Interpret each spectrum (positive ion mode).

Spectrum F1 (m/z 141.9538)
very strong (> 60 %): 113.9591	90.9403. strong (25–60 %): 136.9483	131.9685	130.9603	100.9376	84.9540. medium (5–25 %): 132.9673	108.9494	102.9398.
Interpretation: Likely inorganic or metal-containing ion. Observed at 7.5 min.

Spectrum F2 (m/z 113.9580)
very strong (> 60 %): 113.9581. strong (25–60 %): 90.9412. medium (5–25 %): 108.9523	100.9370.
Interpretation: Likely inorganic or metal-containing ion. This scan alone may not settle the call. Observed at 7.5 min.

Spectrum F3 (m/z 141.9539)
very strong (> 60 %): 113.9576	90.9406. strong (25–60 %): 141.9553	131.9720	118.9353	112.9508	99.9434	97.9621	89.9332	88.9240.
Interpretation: Likely inorganic or metal-containing ion. Observed at 7.6 min.

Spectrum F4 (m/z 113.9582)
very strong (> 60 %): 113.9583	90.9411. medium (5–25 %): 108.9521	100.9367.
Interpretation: Likely inorganic or metal-containing ion. This scan alone may not settle the call. Observed at 7.6 min.

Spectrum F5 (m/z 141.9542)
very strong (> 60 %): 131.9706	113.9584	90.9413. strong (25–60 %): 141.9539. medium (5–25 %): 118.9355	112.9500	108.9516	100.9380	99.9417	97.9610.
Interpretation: Likely inorganic or metal-containing ion. Observed at 7.6 min.

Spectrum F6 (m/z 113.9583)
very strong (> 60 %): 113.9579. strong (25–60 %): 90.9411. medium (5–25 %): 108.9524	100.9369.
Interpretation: Likely inorganic or metal-containing ion. This scan alone may not settle the call. Observed at 7.6 min.

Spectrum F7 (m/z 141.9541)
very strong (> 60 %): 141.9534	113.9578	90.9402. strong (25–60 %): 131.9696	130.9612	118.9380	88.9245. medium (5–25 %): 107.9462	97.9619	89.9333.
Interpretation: Likely inorganic or metal-containing ion. Observed at 7.6 min.

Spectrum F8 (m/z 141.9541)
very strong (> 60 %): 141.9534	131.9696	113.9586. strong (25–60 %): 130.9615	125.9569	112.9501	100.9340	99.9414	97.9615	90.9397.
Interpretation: Likely inorganic or metal-containing ion. Observed at 7.6 min.

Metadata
Source: Homo sapiens
MS platform: maXis
Sample: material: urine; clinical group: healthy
Data set: DrugMetabolism
Tags: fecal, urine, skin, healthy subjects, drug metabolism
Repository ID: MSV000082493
